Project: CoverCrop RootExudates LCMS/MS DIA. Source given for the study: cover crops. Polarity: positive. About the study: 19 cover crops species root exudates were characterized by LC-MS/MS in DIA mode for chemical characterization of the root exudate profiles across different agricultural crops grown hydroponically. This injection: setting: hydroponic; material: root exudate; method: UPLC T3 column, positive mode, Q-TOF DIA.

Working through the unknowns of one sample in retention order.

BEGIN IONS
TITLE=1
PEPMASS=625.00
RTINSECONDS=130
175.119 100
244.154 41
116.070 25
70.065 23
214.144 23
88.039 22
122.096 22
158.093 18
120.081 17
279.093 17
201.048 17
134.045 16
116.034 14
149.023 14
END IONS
Likely inorganic or metal-containing ion. This scan alone may not settle the call.

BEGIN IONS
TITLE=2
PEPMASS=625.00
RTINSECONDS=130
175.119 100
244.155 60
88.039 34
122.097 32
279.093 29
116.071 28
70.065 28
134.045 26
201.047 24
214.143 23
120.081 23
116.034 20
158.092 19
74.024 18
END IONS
Likely inorganic or metal-containing ion. This scan alone may not settle the call.

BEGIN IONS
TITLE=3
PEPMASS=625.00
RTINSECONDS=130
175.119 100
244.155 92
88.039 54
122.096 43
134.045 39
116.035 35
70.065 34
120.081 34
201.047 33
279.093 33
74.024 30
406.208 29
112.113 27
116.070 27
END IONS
Likely inorganic or metal-containing ion. This scan alone may not settle the call.

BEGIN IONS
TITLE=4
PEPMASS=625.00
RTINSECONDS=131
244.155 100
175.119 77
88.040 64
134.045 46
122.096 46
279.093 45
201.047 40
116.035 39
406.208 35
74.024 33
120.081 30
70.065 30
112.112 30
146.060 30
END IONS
Likely inorganic or metal-containing ion. This scan alone may not settle the call.

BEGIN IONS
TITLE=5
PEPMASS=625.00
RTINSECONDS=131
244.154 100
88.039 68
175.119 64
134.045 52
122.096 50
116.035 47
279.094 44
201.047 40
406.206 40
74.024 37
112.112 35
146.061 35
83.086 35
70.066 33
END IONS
Likely inorganic or metal-containing ion. This scan alone may not settle the call.

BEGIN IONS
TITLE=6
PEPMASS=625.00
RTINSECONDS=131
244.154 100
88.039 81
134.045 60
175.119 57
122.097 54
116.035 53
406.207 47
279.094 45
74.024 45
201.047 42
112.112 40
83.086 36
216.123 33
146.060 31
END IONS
Likely inorganic or metal-containing ion. This scan alone may not settle the call.

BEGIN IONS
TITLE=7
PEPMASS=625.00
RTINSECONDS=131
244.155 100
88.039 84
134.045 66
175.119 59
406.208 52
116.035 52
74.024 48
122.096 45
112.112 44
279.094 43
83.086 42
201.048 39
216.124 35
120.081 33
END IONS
Likely inorganic or metal-containing ion. This scan alone may not settle the call.

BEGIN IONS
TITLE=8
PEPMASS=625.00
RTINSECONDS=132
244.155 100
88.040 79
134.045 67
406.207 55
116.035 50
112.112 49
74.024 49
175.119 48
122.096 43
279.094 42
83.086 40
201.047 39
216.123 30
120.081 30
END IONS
Likely inorganic or metal-containing ion. This scan alone may not settle the call.

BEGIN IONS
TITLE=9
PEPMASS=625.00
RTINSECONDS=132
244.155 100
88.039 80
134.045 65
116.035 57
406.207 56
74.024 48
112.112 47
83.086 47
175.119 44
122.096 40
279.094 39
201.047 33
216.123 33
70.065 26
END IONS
Likely inorganic or metal-containing ion. This scan alone may not settle the call.

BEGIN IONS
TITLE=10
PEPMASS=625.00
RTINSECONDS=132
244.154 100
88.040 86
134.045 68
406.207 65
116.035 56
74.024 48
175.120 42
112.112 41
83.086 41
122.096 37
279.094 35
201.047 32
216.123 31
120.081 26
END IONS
Likely inorganic or metal-containing ion. This scan alone may not settle the call.

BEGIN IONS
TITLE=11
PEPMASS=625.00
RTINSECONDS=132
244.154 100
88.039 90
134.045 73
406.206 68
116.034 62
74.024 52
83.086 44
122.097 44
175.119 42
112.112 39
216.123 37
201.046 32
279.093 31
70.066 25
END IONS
Likely inorganic or metal-containing ion. This scan alone may not settle the call.

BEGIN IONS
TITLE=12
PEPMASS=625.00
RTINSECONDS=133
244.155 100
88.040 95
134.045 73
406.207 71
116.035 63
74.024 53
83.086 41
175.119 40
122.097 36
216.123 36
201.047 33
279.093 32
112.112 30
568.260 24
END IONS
Likely inorganic or metal-containing ion. This scan alone may not settle the call.

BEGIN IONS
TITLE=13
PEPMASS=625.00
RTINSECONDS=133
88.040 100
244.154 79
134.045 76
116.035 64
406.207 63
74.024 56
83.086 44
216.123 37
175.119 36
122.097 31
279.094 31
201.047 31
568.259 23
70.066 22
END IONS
Likely inorganic or metal-containing ion. This scan alone may not settle the call.

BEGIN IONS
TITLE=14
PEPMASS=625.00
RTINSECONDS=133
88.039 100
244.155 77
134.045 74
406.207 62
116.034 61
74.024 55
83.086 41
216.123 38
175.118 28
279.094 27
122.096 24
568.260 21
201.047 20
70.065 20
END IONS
Likely inorganic or metal-containing ion. This scan alone may not settle the call.

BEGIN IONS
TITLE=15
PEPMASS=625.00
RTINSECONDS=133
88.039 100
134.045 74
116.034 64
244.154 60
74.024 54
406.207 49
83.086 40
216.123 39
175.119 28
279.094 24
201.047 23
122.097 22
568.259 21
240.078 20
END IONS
Likely inorganic or metal-containing ion. This scan alone may not settle the call.

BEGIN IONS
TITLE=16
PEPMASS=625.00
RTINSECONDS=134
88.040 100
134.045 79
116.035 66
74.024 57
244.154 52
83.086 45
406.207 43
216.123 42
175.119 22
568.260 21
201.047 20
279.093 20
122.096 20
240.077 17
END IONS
Likely inorganic or metal-containing ion. This scan alone may not settle the call.

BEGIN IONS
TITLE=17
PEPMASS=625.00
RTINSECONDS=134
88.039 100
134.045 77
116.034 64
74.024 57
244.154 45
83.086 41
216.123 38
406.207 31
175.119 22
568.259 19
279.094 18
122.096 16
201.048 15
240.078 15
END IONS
Likely inorganic or metal-containing ion. This scan alone may not settle the call.

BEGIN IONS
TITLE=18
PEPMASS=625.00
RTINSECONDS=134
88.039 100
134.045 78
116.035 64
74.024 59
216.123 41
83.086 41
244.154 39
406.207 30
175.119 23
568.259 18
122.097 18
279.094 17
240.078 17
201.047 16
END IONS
Likely inorganic or metal-containing ion. This scan alone may not settle the call.

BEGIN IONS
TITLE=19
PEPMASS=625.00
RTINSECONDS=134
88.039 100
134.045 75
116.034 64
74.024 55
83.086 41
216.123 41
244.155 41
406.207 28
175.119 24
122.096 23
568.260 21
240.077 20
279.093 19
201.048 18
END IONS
Likely inorganic or metal-containing ion. This scan alone may not settle the call.

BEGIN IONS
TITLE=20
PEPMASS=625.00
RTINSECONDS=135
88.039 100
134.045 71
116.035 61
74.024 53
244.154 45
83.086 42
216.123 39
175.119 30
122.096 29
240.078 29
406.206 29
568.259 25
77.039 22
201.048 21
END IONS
Likely inorganic or metal-containing ion. This scan alone may not settle the call.

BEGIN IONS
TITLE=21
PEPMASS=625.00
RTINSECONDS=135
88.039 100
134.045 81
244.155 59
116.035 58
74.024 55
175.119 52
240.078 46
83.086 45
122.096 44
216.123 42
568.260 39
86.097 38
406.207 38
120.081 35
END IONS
Likely inorganic or metal-containing ion. This scan alone may not settle the call.

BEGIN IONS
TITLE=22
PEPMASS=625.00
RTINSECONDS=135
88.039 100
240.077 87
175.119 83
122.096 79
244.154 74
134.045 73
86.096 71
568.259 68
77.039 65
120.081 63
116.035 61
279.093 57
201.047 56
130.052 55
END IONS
Likely inorganic or metal-containing ion. This scan alone may not settle the call.

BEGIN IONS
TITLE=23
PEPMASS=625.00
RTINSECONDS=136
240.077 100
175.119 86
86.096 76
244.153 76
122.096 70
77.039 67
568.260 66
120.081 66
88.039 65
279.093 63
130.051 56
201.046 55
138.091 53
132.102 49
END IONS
Likely inorganic or metal-containing ion. This scan alone may not settle the call.

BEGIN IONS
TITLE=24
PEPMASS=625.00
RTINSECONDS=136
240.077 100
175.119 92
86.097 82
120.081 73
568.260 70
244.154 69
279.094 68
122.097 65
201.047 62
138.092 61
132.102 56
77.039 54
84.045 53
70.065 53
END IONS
Likely inorganic or metal-containing ion. This scan alone may not settle the call.

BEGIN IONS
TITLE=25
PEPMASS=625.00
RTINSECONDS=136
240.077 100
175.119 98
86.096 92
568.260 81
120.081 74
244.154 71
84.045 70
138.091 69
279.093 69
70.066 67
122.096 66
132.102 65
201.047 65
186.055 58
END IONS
Likely inorganic or metal-containing ion. This scan alone may not settle the call.

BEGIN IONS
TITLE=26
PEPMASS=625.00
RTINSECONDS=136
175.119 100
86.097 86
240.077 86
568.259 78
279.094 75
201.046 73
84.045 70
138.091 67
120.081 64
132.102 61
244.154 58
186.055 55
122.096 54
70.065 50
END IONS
Likely inorganic or metal-containing ion. This scan alone may not settle the call.

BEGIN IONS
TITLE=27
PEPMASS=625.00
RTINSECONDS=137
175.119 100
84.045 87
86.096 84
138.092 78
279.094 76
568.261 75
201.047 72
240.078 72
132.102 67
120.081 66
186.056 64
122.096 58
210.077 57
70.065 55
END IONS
Likely inorganic or metal-containing ion. This scan alone may not settle the call.

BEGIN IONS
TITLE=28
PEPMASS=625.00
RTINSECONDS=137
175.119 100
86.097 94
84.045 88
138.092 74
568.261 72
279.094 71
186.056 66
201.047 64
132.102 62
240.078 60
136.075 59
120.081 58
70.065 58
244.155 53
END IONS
Likely inorganic or metal-containing ion. This scan alone may not settle the call.

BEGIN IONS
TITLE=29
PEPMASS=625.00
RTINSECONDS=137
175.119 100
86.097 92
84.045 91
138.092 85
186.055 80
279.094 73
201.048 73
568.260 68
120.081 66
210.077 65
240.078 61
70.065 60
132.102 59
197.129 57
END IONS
Likely inorganic or metal-containing ion. This scan alone may not settle the call.
